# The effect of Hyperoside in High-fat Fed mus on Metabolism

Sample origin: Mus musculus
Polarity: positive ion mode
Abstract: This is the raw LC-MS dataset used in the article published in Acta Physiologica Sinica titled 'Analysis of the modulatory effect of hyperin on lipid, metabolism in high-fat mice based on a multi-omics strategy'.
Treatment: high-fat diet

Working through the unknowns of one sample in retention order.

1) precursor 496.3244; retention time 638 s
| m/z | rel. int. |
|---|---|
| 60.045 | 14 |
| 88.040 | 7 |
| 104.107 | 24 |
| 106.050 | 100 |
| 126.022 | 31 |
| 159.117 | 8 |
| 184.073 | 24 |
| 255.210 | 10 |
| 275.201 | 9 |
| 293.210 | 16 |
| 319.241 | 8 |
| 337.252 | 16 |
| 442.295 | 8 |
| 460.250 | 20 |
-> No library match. No formula scored well. Small ions: 159.117 C12H15+, 106.050 C3H8NO3+, 104.107 C5H14NO+, 88.040 C3H6NO2+.

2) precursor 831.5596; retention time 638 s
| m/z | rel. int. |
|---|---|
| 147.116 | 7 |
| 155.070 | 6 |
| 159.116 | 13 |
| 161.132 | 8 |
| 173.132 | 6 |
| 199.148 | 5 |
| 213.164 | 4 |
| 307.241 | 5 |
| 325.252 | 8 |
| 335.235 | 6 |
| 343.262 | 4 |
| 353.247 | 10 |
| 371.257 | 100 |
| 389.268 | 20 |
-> Best ion formula, uncertain: C48H79O11+.
Annotated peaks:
- 389.268 = C24H37O4+
- 371.257 = C24H35O3+
- 353.247 = C24H33O2+
- 343.262 = C23H35O2+
- 325.252 = C23H33O+
- 307.241 = C23H31+
- 213.164 = C16H21+
- 199.148 = C15H19+
- 173.132 = C13H17+
- 161.132 = C12H17+
- 159.116 = C12H15+
- 155.070 = C8H11O3+
- 147.116 = C11H15+

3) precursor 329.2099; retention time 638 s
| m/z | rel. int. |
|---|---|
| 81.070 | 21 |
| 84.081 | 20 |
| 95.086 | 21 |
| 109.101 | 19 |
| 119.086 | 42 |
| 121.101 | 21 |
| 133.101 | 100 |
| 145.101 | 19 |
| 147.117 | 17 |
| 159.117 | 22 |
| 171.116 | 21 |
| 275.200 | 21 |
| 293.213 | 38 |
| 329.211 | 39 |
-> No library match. No formula scored well. Small ions: 171.116 C13H15+, 159.117 C12H15+, 147.117 C11H15+, 145.101 C11H13+, 133.101 C10H13+, 121.101 C9H13+, 119.086 C9H11+, 109.101 C8H13+, 95.086 C7H11+, 84.081 C5H10N+.

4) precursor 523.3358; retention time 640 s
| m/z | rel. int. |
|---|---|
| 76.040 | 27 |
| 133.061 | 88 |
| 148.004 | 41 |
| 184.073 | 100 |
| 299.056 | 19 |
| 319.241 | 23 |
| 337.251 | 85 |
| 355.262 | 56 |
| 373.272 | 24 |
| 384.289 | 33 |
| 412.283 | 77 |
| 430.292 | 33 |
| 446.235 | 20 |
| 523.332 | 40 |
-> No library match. No formula scored well. Small ions: 76.040 C2H6NO2+.

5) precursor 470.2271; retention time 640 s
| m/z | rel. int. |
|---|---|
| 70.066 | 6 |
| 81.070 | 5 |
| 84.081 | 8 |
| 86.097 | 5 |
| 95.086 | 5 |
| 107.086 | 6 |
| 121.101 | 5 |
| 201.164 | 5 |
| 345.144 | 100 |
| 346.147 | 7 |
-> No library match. Candidate ion formulas, none certain: C25H32N3O6+ (78% of fragment height). Small ions: 121.101 C9H13+, 107.086 C8H11+, 86.097 C5H12N+, 84.081 C5H10N+, 70.066 C4H8N+.

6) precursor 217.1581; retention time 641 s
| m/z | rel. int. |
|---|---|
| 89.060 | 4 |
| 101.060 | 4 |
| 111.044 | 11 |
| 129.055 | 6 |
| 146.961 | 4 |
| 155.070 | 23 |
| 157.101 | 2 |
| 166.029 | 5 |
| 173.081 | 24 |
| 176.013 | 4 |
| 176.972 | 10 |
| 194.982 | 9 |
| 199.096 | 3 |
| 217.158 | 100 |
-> Best ion formula, uncertain: C15H21O+. This spectrum alone may not be enough to confirm it.

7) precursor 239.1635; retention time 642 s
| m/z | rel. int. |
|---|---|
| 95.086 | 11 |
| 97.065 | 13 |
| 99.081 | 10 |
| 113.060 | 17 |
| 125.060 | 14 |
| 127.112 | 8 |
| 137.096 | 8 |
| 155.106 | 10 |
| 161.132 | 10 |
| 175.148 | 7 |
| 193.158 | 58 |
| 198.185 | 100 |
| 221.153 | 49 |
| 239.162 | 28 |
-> The ion is C14H23O3+.
Annotated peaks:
- 239.162 = C14H23O3+ (precursor)
- 221.153 = C14H21O2+
- 193.158 = C13H21O+
- 175.148 = C13H19+
- 161.132 = C12H17+
- 155.106 = C9H15O2+
- 137.096 = C9H13O+
- 127.112 = C8H15O+
- 125.060 = C7H9O2+
- 113.060 = C6H9O2+
- 99.081 = C6H11O+
- 97.065 = C6H9O+
- 95.086 = C7H11+

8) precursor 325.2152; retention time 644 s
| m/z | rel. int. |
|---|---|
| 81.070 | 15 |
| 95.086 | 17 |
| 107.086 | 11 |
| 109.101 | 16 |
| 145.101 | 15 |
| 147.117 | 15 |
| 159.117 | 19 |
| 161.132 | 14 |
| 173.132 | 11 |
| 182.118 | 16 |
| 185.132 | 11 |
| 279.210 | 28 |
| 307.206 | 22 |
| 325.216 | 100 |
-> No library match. No formula scored well. Precursor loses H2O to 307.206, CH2O2 to 279.210. Small ions: 173.132 C13H17+, 161.132 C12H17+, 159.117 C12H15+, 147.117 C11H15+, 145.101 C11H13+, 109.101 C8H13+, 107.086 C8H11+, 95.086 C7H11+, 81.070 C6H9+.

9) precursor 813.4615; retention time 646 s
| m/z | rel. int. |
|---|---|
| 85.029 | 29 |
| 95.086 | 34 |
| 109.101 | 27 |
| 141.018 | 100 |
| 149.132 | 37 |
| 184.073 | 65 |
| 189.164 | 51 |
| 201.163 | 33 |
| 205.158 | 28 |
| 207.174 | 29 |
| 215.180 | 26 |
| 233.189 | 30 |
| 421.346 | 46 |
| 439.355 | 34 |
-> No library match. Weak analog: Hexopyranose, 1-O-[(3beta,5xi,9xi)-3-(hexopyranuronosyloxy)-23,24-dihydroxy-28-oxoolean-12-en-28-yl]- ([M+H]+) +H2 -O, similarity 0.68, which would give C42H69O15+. No formula scored well. Small ions: 149.132 C11H17+, 141.018 C6H5O4+, 109.101 C8H13+, 95.086 C7H11+.

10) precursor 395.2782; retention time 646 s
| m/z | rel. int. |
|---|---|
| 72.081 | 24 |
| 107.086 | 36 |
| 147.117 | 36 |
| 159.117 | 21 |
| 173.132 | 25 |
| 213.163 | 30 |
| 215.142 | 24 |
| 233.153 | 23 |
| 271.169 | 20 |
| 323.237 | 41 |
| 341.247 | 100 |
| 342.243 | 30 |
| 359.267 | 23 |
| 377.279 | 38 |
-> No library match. No formula scored well. Precursor loses 3 H2O to 341.247. Small ions: 173.132 C13H17+, 159.117 C12H15+, 147.117 C11H15+, 107.086 C8H11+.

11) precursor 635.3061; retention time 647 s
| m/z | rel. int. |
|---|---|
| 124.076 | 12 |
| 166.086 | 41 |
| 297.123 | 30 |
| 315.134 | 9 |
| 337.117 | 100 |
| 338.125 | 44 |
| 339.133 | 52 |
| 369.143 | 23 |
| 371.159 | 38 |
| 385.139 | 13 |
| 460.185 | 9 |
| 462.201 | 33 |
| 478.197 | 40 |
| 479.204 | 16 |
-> C34H43N4O8+; most likely C34H42N4O8 as [M+H]+. No structure assigned. Class: Tetrapyrroles and derivatives.
Structure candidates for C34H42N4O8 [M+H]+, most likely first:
- CCC1=C(C)C(Cc2[nH]c(C3c4[nH]c(CC5NC(=O)C(C)=C5CCO)c(C)c4C(=O)C3C(=O)OC)c(CCC(=O)O)c2C)NC1=O (in silico), p=0.12
- none of these, p=0.88
Annotated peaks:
- 479.204 = C26H29N3O6+•
- 478.197 = C26H28N3O6+
- 462.201 = C26H28N3O5+
- 385.139 = C20H21N2O6+
- 371.159 = C20H23N2O5+
- 369.143 = C20H21N2O5+
- 339.133 = C19H19N2O4+
- 338.125 = C19H18N2O4+•
- 337.117 = C19H17N2O4+
- 315.134 = C17H19N2O4+
- 297.123 = C17H17N2O3+
- 166.086 = C9H12NO2+
- 124.076 = C7H10NO+

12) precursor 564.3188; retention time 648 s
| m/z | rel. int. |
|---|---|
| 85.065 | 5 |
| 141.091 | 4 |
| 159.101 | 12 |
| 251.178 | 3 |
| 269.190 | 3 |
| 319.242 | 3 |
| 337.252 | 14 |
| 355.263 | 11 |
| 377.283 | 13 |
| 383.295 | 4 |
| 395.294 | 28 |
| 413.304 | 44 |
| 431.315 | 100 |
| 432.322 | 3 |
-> Best ion formula, uncertain: C27H50NO9S+.

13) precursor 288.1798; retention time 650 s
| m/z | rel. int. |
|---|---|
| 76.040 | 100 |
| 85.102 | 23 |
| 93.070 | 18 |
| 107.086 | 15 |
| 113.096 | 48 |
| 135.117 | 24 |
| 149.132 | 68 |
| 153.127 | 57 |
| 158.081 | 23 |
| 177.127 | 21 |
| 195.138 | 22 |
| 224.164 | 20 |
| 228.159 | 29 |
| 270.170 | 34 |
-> C14H26NO5+; most likely C14H25NO5 as [M+H]+. No structure assigned.
Annotated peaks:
- 270.170 = C14H24NO4+
- 228.159 = C12H22NO3+
- 224.164 = C13H22NO2+
- 195.138 = C12H19O2+
- 177.127 = C12H17O+
- 158.081 = C7H12NO3+
- 153.127 = C10H17O+
- 149.132 = C11H17+
- 135.117 = C10H15+
- 113.096 = C7H13O+
- 107.086 = C8H11+
- 93.070 = C7H9+
- 85.102 = C6H13+
- 76.040 = C2H6NO2+

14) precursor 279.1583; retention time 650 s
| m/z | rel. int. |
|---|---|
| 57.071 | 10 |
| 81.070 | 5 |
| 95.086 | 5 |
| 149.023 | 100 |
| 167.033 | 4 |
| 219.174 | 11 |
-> C16H23O4+; most likely C16H22O4 as [M+H]+. No structure assigned. Class: Benzene and substituted derivatives.
Structure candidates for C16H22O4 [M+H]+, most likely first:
- Dibutyl phthalate, CCCCOC(=O)c1ccccc1C(=O)OCCCC, p=0.30
- Diisobutyl phthalate, CC(C)COC(=O)c1ccccc1C(=O)OCC(C)C, p=0.08
- none of these, p=0.62
Annotated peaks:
- 149.023 = C8H5O3+
- 95.086 = C7H11+
- 81.070 = C6H9+
- 57.071 = C4H9+

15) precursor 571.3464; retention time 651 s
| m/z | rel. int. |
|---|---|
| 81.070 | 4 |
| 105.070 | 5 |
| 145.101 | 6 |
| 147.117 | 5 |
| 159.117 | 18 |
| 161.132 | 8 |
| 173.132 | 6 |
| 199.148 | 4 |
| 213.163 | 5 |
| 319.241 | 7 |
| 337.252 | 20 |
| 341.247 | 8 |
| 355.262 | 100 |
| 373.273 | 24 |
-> C30H51O10+; most likely C30H50O10 as [M+H]+. No structure assigned. Much of the strong signal is not assigned to this ion.

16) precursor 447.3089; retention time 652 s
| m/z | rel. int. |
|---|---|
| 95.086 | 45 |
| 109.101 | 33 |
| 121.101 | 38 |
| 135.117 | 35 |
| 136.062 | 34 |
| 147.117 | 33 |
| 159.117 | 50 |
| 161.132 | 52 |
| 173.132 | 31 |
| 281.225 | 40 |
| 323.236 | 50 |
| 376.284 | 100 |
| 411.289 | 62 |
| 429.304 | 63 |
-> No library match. No formula scored well. Precursor loses 2 H2O to 411.289. Small ions: 173.132 C13H17+, 161.132 C12H17+, 159.117 C12H15+, 147.117 C11H15+, 136.062 C5H6N5+, 135.117 C10H15+, 121.101 C9H13+, 109.101 C8H13+, 95.086 C7H11+.

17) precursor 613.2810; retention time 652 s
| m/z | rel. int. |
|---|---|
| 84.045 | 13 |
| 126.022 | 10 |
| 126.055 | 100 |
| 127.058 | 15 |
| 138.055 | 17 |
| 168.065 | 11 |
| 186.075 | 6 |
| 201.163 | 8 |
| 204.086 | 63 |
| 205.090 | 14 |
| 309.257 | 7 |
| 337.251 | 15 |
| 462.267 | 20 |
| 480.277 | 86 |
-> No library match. No formula scored well. Small ions: 168.065 C8H10NO3+, 138.055 C7H8NO2+, 126.055 C6H8NO2+, 84.045 C4H6NO+.

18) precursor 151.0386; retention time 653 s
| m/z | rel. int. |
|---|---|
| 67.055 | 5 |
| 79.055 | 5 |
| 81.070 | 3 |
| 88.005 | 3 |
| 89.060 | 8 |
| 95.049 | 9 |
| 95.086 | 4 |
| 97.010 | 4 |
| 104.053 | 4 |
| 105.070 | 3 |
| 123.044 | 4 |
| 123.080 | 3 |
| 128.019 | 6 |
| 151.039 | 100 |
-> The ion is C8H7O3+.

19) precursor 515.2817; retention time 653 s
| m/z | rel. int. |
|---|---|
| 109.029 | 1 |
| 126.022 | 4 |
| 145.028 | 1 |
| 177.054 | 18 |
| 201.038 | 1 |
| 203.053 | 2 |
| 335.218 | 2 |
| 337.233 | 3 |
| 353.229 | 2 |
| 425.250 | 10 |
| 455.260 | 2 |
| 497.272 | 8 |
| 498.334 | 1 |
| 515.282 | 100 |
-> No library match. No formula scored well. Precursor loses H2O to 497.272, C6H10O5 to 353.229, C6H12O6 to 335.218. Small ions: 109.029 C6H5O2+.

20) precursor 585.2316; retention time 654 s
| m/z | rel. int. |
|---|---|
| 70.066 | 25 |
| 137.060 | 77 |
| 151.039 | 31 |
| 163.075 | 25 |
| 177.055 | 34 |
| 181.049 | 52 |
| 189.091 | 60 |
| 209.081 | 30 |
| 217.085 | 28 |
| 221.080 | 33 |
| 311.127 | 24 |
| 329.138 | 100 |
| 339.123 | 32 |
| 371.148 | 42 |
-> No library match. No formula scored well. Small ions: 137.060 C8H9O2+.

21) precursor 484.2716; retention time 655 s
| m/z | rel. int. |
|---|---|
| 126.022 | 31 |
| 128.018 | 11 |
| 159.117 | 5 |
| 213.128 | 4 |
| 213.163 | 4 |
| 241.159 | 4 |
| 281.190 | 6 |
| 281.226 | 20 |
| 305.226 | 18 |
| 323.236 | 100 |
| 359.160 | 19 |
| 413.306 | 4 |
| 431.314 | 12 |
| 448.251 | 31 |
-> Likely CC(CC(=O)NCCS(=O)(=O)O)C1CCC2C3C(O)CC4CC(O)CCC4(C)C3CC(O)C12C or a close isomer (C25H43NO7S, [M+H-H2O]+). Class: Steroids and steroid derivatives.
Annotated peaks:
- 448.251 = C25H38NO4S+
- 323.236 = C23H31O+
- 305.226 = C23H29+
- 281.226 = C21H29+
- 241.159 = C17H21O+
- 213.163 = C16H21+
- 213.128 = C15H17O+
- 159.117 = C12H15+
- 126.022 = C2H8NO3S+

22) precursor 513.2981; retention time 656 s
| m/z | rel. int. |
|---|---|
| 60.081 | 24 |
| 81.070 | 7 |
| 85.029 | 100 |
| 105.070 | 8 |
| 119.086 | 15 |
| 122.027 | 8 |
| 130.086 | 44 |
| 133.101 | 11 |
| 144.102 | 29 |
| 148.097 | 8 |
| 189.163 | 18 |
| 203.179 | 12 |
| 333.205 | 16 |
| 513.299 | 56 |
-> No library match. Candidate ion formulas, none certain: C26H45N2O6S+ (93% of fragment height). If C26H45N2O6S+: fragments: 333.205 C20H29O4+, 203.179 C15H23+, 189.163 C14H21+, 148.097 C6H14NO3+, 144.102 C7H14NO2+, 133.101 C10H13+, 130.086 C6H12NO2+, 122.027 C3H8NO2S+, 119.086 C9H11+, 105.070 C8H9+, 85.029 C4H5O2+, 81.070 C6H9+, 60.081 C3H10N+.

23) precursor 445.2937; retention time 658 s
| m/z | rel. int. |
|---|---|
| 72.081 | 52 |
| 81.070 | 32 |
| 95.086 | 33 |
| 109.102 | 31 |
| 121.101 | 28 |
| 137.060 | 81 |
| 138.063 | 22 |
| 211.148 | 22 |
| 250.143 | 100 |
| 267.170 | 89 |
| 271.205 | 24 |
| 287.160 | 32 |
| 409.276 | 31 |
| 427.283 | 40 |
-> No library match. No formula scored well. Small ions: 121.101 C9H13+, 95.086 C7H11+, 81.070 C6H9+.

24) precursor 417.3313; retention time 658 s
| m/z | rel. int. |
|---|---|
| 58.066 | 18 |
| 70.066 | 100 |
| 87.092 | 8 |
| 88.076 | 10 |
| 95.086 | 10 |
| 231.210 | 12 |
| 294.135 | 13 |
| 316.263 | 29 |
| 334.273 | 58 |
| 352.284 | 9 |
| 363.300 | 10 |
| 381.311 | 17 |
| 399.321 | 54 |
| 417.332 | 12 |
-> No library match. No formula scored well. Precursor loses H2O to 399.321, 2 H2O to 381.311, 3 H2O to 363.300. Small ions: 95.086 C7H11+, 88.076 C4H10NO+, 87.092 C4H11N2+.

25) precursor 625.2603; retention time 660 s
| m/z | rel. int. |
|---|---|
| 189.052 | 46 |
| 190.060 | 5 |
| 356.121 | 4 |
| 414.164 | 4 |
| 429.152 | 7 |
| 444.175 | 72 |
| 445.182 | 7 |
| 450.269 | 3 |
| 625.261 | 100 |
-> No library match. No formula scored well.

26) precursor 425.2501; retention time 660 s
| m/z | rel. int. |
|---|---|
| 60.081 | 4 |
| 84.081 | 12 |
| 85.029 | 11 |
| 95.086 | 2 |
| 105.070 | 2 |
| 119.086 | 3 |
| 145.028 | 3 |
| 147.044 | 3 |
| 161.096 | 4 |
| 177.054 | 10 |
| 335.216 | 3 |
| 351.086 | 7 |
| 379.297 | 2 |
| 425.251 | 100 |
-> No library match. No formula scored well. Small ions: 119.086 C9H11+, 105.070 C8H9+, 95.086 C7H11+, 85.029 C4H5O2+, 84.081 C5H10N+.

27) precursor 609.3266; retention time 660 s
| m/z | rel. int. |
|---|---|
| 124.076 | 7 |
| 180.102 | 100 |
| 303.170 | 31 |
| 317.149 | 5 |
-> Best ion formula, uncertain: C33H45N4O7+.
Annotated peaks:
- 317.149 = C17H21N2O4+
- 303.170 = C17H23N2O3+
- 180.102 = C10H14NO2+
- 124.076 = C7H10NO+

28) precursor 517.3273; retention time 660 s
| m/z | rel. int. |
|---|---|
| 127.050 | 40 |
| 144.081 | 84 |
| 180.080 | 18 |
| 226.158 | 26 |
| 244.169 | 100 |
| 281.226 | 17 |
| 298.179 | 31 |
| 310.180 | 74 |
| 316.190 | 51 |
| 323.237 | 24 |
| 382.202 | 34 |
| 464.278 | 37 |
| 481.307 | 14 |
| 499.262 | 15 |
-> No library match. No formula scored well. Precursor loses 2 H2O to 481.307. Small ions: 144.081 C10H10N+, 127.050 C5H7N2O2+.

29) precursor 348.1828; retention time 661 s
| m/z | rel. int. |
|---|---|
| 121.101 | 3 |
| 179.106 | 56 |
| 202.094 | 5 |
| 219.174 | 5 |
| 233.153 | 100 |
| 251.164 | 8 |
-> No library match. Candidate ion formulas, none certain: C16H30NO5S+ (77% of fragment height).
